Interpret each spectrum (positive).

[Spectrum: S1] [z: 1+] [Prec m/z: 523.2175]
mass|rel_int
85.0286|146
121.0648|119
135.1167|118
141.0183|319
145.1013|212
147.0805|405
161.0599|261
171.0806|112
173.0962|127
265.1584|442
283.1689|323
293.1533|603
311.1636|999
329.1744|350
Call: Ion C26H35O11+, likely [M+H]+ of C26H34O11; structure open. Observed at 2.4 min.
Fragment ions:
- 85.0286 C4H5O2+
- 121.0648 C8H9O+
- 135.1167 C10H15+
- 141.0183 C6H5O4+
- 145.1013 C11H13+
- 147.0805 C10H11O+
- 161.0599 C10H9O2+
- 171.0806 C12H11O+
- 173.0962 C12H13O+
- 265.1584 C19H21O+
- 283.1689 C19H23O2+
- 293.1533 C20H21O2+
- 311.1636 C20H23O3+
- 329.1744 C20H25O4+

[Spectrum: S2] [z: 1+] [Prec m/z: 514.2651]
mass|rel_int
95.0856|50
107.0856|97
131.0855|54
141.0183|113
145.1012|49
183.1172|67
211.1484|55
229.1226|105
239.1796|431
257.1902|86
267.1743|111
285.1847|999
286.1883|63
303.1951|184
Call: Ion C25H40NO10+, likely [M+NH4]+ of C25H36O10; structure open. Observed at 2.4 min.
Fragment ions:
- 95.0856 C7H11+
- 107.0856 C8H11+
- 131.0855 C10H11+
- 141.0183 C6H5O4+
- 145.1012 C11H13+
- 183.1172 C14H15+
- 211.1484 C16H19+
- 229.1226 C15H17O2+
- 239.1796 C18H23+
- 257.1902 C18H25O+
- 267.1743 C19H23O+
- 285.1847 C19H25O2+
- 303.1951 C19H27O3+

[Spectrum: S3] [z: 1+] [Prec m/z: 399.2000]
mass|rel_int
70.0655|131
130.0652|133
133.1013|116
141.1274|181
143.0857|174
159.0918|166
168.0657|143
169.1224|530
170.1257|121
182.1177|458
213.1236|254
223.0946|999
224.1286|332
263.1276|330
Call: Fragments with one fitting formula: 159.0918 C10H11N2+, 143.0857 C11H11+, 133.1013 C10H13+, 130.0652 C9H8N+, 70.0655 C4H8N+. Possible markers: 159.0918 (tryptophan immonium). Observed at 2.5 min.

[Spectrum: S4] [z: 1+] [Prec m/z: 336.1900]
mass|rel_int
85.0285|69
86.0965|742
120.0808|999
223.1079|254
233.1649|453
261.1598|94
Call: Tentatively Leu-Phe-Gly, CC(C)CC(N)C(=O)NC(Cc1ccccc1)C(=O)NCC(=O)O or a related isomer (C17H25N3O4, [M+H]+). Class: Polypeptides. Observed at 2.6 min.
Chance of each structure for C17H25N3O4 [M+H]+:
- Leu-Phe-Gly, CC(C)CC(N)C(=O)NC(Cc1ccccc1)C(=O)NCC(=O)O 0.38
- Ile-Phe-Gly, CCC(C)C(N)C(=O)NC(Cc1ccccc1)C(=O)NCC(=O)O 0.07
- something else 0.55
Fragment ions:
- 85.0285 C4H5O2+
- 86.0965 C5H12N+
- 120.0808 C8H10N+
- 223.1079 C11H15N2O3+
- 233.1649 C14H21N2O+
- 261.1598 C15H21N2O2+ loss of C2H5NO2

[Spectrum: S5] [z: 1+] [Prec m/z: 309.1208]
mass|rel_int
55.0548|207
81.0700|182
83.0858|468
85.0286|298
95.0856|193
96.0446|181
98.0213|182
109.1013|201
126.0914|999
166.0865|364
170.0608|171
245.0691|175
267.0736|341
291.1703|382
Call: Losses from the precursor: C3H6 to 267.0736. Fragments with one fitting formula: 109.1013 C8H13+, 95.0856 C7H11+, 85.0286 C4H5O2+, 83.0858 C6H11+, 81.0700 C6H9+, 55.0548 C4H7+. Observed at 2.7 min.

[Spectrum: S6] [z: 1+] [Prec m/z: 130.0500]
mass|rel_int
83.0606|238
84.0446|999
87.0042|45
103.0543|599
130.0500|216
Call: Ion C5H8NO3+, likely [M+H]+ of C5H7NO3; structure open. Class: Carboxylic acids and derivatives. Observed at 2.7 min.
Chance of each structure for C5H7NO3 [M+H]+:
- Pyroglutamic acid, O=C1CCC(C(=O)O)N1 0.37
- 4-Oxoproline, O=C1CNC(C(=O)O)C1 0.05
- 1-formylazetidine-2-carboxylic acid, O=CN1CCC1C(=O)O 0.03
- 3,4-dihydro-2H-1,4-oxazine-3-carboxylic acid, O=C(O)C1COC=CN1 0.03
- something else 0.52
Fragment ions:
- 84.0446 C4H6NO+ loss of CH2O2
- 130.0500 precursor

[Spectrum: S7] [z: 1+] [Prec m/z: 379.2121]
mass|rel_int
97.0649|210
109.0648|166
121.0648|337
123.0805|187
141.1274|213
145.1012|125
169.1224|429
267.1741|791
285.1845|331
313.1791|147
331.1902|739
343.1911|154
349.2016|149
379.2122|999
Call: Likely 18-hydroxycortisol, CC12CCC(=O)C=C1CCC1C2C(O)CC2(CO)C1CCC2(O)C(=O)CO or a close isomer (C21H30O6, [M+H]+). Class: Steroids and steroid derivatives. Observed at 2.7 min.
Chance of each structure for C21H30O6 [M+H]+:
- 18-hydroxycortisol, CC12CCC(=O)C=C1CCC1C2C(O)CC2(CO)C1CCC2(O)C(=O)CO 0.06
- CC12CCC(=O)C=C1CCC1C2C(O)CC23COC(O)(CO)C2(O)CCC13 0.04
- something else 0.90
Fragment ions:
- 97.0649 C6H9O+
- 109.0648 C7H9O+
- 121.0648 C8H9O+
- 123.0805 C8H11O+
- 141.1274 C9H17O+
- 145.1012 C11H13+
- 169.1224 C10H17O2+
- 267.1741 C19H23O+
- 285.1845 C19H25O2+ loss of C2H6O4
- 313.1791 C20H25O3+ loss of CH6O3
- 331.1902 C20H27O4+ loss of CH4O2
- 343.1911 C21H27O4+ loss of 2 H2O
- 349.2016 C20H29O5+ loss of CH2O
- 379.2122 precursor

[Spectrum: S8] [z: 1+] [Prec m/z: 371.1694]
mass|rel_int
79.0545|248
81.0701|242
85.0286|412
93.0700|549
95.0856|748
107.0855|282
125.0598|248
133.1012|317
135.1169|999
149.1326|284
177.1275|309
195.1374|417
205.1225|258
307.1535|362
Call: Ion C16H28NaO8+, likely [M+Na]+ of C16H28O8; structure open. This scan alone may not settle the call. Observed at 2.8 min.
Fragment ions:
- 79.0545 C6H7+
- 81.0701 C6H9+
- 85.0286 C4H5O2+
- 93.0700 C7H9+
- 95.0856 C7H11+
- 107.0855 C8H11+
- 125.0598 C7H9O2+
- 133.1012 C10H13+
- 135.1169 C10H15+
- 149.1326 C11H17+
- 177.1275 C12H17O+
- 195.1374 C12H19O2+
- 205.1225 C13H17O2+
- 307.1535 C15H24NaO5+ loss of CH2O2 + H2O

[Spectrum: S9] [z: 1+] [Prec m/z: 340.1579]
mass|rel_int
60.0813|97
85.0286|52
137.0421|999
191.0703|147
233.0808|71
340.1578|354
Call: Ion C17H26NO4S+, likely [M]+ of C17H26NO4S; structure open. Observed at 2.8 min.
Chance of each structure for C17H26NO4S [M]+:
- CSC(CC(=O)OC(CC(=O)O)C[N+](C)(C)C)c1ccccc1 (in silico) 0.16
- something else 0.84
Fragment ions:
- 60.0813 C3H10N+
- 85.0286 C4H5O2+
- 137.0421 C8H9S+
- 191.0703 C11H11O3+
- 233.0808 C13H13O4+
- 340.1578 precursor

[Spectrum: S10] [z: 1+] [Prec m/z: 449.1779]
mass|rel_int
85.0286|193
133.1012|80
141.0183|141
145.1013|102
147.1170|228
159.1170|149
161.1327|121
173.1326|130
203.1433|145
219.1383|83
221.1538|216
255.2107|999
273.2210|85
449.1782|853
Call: Ion formula probably C21H30NaO9+. Observed at 2.9 min.
Fragment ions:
- 85.0286 C4H5O2+
- 133.1012 C10H13+
- 141.0183 C6H5O4+
- 145.1013 C11H13+
- 147.1170 C11H15+
- 159.1170 C12H15+
- 161.1327 C12H17+
- 173.1326 C13H17+
- 203.1433 C14H19O+
- 219.1383 C14H19O2+
- 221.1538 C14H21O2+
- 449.1782 precursor

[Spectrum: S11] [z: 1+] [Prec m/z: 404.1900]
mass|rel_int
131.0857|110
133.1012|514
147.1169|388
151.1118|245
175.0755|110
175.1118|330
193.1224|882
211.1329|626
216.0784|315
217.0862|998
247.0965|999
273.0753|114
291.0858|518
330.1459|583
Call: Ion C18H30NO9+, likely [M+NH4]+ of C18H26O9; structure open. This scan alone may not settle the call. Observed at 2.9 min.
Fragment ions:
- 131.0857 C10H11+
- 133.1012 C10H13+
- 147.1169 C11H15+
- 151.1118 C10H15O+
- 175.0755 C11H11O2+
- 175.1118 C12H15O+
- 193.1224 C12H17O2+
- 211.1329 C12H19O3+
- 216.0784 C13H12O3+•
- 217.0862 C13H13O3+
- 273.0753 C15H13O5+
- 291.0858 C15H15O6+

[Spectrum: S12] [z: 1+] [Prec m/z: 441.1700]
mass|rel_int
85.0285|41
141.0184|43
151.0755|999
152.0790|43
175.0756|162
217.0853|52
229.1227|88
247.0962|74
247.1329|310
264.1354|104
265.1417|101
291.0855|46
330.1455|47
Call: Unknown. Observed at 3.0 min.

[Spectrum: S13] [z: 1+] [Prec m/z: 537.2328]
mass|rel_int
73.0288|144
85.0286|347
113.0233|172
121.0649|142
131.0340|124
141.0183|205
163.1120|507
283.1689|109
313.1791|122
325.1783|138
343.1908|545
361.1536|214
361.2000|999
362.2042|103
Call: Ion formula probably C27H37O11+. Observed at 3.0 min.
Chance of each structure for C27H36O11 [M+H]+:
- Aldosterone 18-glucuronide, CC12CCC(=O)C=C1CCC1C2C2CC3(C(OC4OC(C(=O)O)C(O)C(O)C4O)O2)C(C(=O)CO)CCC13 0.08
- CC12CCC(=O)C=C1CCC1C2C(=O)CC2(C)C1CCC2(O)C(=O)COC1OC(C(=O)O)C(O)C(O)C1O (in silico) 0.05
- something else 0.87
Fragment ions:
- 73.0288 C3H5O2+
- 85.0286 C4H5O2+
- 113.0233 C5H5O3+
- 121.0649 C8H9O+
- 131.0340 C5H7O4+
- 141.0183 C6H5O4+
- 163.1120 C11H15O+
- 283.1689 C19H23O2+
- 313.1791 C20H25O3+
- 325.1783 C21H25O3+
- 343.1908 C21H27O4+
- 361.2000 C21H29O5+

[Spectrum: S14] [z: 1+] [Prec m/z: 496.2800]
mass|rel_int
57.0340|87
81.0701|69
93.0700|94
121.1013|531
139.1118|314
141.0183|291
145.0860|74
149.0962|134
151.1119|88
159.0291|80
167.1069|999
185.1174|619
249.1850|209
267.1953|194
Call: Fragments with one fitting formula: 121.1013 C9H13+, 93.0700 C7H9+, 81.0701 C6H9+, 57.0340 C3H5O+. Tentative formulas, best first: C28H38N3O5+ (score 0.12, explains 97%); C26H43NO6P+ (score 0.12, explains 97%). Observed at 3.1 min.

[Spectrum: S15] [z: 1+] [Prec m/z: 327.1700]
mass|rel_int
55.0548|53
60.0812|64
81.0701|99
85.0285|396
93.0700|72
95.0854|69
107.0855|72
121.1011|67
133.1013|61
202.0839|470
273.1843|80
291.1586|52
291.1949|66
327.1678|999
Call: Losses from the precursor: HCl to 291.1949. Fragments with one fitting formula: 133.1013 C10H13+, 121.1011 C9H13+, 107.0855 C8H11+, 95.0854 C7H11+, 93.0700 C7H9+, 85.0285 C4H5O2+, 81.0701 C6H9+, 60.0812 C3H10N+, 55.0548 C4H7+. Possible markers: 85.0285 (the acylcarnitine marker). Observed at 3.4 min.

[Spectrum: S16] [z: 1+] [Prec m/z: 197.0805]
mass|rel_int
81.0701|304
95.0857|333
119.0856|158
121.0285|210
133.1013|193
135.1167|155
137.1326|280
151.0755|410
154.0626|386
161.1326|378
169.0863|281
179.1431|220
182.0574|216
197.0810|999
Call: Losses from the precursor: CO to 169.0863, CH2O2 to 151.0755. Fragments with one fitting formula: 119.0856 C9H11+, 95.0857 C7H11+, 81.0701 C6H9+. Observed at 3.5 min.

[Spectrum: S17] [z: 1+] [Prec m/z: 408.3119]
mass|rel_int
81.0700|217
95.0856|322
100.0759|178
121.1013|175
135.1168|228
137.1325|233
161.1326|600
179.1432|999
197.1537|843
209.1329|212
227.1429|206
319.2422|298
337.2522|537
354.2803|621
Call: Ion C24H42NO4+, likely [M+H]+ of C24H41NO4; structure open. Observed at 3.5 min.
Chance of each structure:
- CC(CCC(N)=O)C1CCC2C3C(O)CC4CC(O)CCC4(C)C3CC(O)C12C as [M+H]+ 0.25
- Apocholic acid, CC(CCC(=O)O)C1CCC2=C3CCC4CC(O)CCC4(C)C3CC(O)C21C as [M+NH4]+ 0.05
- 3a,7k-chenodeoxy-cholic-acid, CC(CCC(=O)O)C1CCC2C3C(=O)CC4CC(O)CCC4(C)C3CCC12C as [M+NH4]+ 0.04
- something else 0.66
Fragment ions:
- 81.0700 C6H9+
- 95.0856 C7H11+
- 100.0759 C5H10NO+
- 121.1013 C9H13+
- 135.1168 C10H15+
- 137.1325 C10H17+
- 161.1326 C12H17+
- 179.1432 C12H19O+
- 197.1537 C12H21O2+
- 209.1329 C16H17+
- 319.2422 C24H31+ loss of H11NO4
- 337.2522 C24H33O+ loss of H9NO3
- 354.2803 C24H36NO+ loss of 3 H2O

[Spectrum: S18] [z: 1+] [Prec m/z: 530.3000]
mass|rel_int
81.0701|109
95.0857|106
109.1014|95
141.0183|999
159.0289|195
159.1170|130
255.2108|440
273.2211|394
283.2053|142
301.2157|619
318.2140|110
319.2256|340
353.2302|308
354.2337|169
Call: Fragments with one fitting formula: 159.1170 C12H15+, 109.1014 C8H13+, 95.0857 C7H11+, 81.0701 C6H9+. Observed at 3.5 min.

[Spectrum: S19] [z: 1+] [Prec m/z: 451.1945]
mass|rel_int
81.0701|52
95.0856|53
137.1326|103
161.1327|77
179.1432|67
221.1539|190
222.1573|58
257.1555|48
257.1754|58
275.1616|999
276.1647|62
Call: Ion formula probably C21H32NaO9+. Observed at 3.6 min.
Fragment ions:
- 81.0701 C6H9+
- 95.0856 C7H11+
- 137.1326 C10H17+
- 161.1327 C12H17+
- 179.1432 C12H19O+
- 221.1539 C14H21O2+
- 257.1754 C14H25O4+
- 275.1616 C15H24NaO3+

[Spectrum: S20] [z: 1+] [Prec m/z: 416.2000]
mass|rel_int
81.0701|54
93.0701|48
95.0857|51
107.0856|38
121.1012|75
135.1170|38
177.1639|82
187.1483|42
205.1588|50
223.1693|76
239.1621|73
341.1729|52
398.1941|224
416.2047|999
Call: Fragments with one fitting formula: 135.1170 C10H15+, 121.1012 C9H13+, 107.0856 C8H11+, 95.0857 C7H11+, 93.0701 C7H9+, 81.0701 C6H9+. Observed at 3.7 min.

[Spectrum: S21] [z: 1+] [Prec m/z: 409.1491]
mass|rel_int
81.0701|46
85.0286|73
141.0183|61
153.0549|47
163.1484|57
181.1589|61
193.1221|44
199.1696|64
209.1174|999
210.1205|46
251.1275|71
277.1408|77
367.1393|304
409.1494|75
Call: Losses from the precursor: C2H2O to 367.1393. Fragments with one fitting formula: 163.1484 C12H19+, 85.0286 C4H5O2+. Observed at 4.0 min.

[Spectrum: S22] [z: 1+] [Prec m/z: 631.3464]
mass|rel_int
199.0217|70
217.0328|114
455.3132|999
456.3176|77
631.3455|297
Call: Ion C33H52NaO10+, likely [M+Na]+ of C33H52O10; structure open. Class: Steroids and steroid derivatives. Observed at 4.1 min.
Fragment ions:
- 199.0217 C6H8NaO6+
- 217.0328 C6H10NaO7+
- 455.3132 C27H44NaO4+
- 631.3455 precursor

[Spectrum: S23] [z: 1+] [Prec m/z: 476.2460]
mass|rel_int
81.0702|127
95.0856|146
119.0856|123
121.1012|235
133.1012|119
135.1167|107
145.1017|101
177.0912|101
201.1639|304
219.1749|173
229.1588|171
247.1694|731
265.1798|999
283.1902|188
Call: Ion C22H38NO10+, likely [M+NH4]+ of C22H34O10; structure open. This scan alone may not settle the call. Observed at 4.2 min.
Fragment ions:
- 81.0702 C6H9+
- 95.0856 C7H11+
- 119.0856 C9H11+
- 121.1012 C9H13+
- 133.1012 C10H13+
- 135.1167 C10H15+
- 145.1017 C11H13+
- 177.0912 C11H13O2+
- 201.1639 C15H21+
- 219.1749 C15H23O+
- 229.1588 C16H21O+
- 247.1694 C16H23O2+
- 265.1798 C16H25O3+
- 283.1902 C16H27O4+

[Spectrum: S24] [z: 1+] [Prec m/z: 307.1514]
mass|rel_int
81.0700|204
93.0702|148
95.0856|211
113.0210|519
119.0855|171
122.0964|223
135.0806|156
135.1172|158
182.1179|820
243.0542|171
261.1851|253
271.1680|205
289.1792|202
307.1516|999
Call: Ion C15H24NaO5+, likely [M+Na]+ of C15H24O5; structure open. Observed at 4.2 min.
Fragment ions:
- 81.0700 C6H9+
- 93.0702 C7H9+
- 95.0856 C7H11+
- 113.0210 C3H6NaO3+
- 119.0855 C9H11+
- 135.0806 C9H11O+
- 135.1172 C10H15+
- 307.1516 precursor

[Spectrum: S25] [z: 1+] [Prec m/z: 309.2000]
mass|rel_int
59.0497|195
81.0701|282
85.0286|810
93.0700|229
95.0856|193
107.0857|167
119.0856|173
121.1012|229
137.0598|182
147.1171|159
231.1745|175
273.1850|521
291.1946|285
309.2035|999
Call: Fragments with one fitting formula: 147.1171 C11H15+, 121.1012 C9H13+, 119.0856 C9H11+, 107.0857 C8H11+, 95.0856 C7H11+, 93.0700 C7H9+, 85.0286 C4H5O2+, 81.0701 C6H9+, 59.0497 C3H7O+. Observed at 4.2 min.

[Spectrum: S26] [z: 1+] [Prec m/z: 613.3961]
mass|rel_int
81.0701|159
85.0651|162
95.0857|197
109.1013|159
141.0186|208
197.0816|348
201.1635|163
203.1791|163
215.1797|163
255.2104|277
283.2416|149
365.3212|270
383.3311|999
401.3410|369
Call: Ion C33H57O10+, likely [M+H]+ of C33H56O10; structure open. Class: Steroids and steroid derivatives. Observed at 4.2 min.
Fragment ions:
- 81.0701 C6H9+
- 85.0651 C5H9O+
- 95.0857 C7H11+
- 109.1013 C8H13+
- 141.0186 C6H5O4+
- 197.0816 C10H13O4+
- 201.1635 C15H21+
- 203.1791 C15H23+
- 215.1797 C16H23+
- 255.2104 C19H27+
- 283.2416 C21H31+
- 383.3311 C27H43O+
- 401.3410 C27H45O2+

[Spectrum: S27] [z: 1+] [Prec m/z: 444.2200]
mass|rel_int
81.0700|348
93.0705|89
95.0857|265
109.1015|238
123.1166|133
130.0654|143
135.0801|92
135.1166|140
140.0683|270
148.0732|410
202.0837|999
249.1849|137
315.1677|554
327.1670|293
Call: Fragments with one fitting formula: 135.1166 C10H15+, 130.0654 C9H8N+, 123.1166 C9H15+, 109.1015 C8H13+, 95.0857 C7H11+, 93.0705 C7H9+, 81.0700 C6H9+. Observed at 4.3 min.

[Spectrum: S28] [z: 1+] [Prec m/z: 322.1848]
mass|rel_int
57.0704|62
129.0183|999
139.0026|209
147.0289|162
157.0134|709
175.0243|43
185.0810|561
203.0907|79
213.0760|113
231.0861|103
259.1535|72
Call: Tentatively 1,3-Dibutyl citrate, CCCCOC(=O)CC(O)(CC(=O)OCCCC)C(=O)O or a related isomer (C14H24O7, [M+NH4]+). Class: Carboxylic acids and derivatives. Observed at 4.3 min.
Chance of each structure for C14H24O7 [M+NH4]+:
- 1,3-Dibutyl citrate, CCCCOC(=O)CC(O)(CC(=O)OCCCC)C(=O)O 0.28
- 5-butoxy-3-butoxycarbonyl-3-hydroxy-5-oxopentanoic acid, CCCCOC(=O)CC(O)(CC(=O)O)C(=O)OCCCC 0.09
- something else 0.63
Fragment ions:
- 57.0704 C4H9+
- 129.0183 C5H5O4+
- 147.0289 C5H7O5+
- 157.0134 C6H5O5+
- 175.0243 C6H7O6+
- 203.0907 C9H15O5+
- 259.1535 C13H23O5+ loss of CH5NO2

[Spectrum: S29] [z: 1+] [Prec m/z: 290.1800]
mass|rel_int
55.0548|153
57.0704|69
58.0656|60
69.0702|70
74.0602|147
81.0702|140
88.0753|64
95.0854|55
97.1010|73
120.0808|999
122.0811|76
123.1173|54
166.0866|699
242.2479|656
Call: Fragments with one fitting formula: 123.1173 C9H15+, 122.0811 C4H12NO3+, 97.1010 C7H13+, 95.0854 C7H11+, 88.0753 C4H10NO+, 81.0702 C6H9+, 74.0602 C3H8NO+, 69.0702 C5H9+, 58.0656 C3H8N+, 57.0704 C4H9+, 55.0548 C4H7+. Observed at 4.4 min.

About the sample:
Organism: Homo sapiens
Acquired on: Q Exactive
This injection: method: C18 positive ESI, Q Exactive; material: urine; clinical group: healthy; extract: methanol
Study: Amerindians UrbanizationGradient
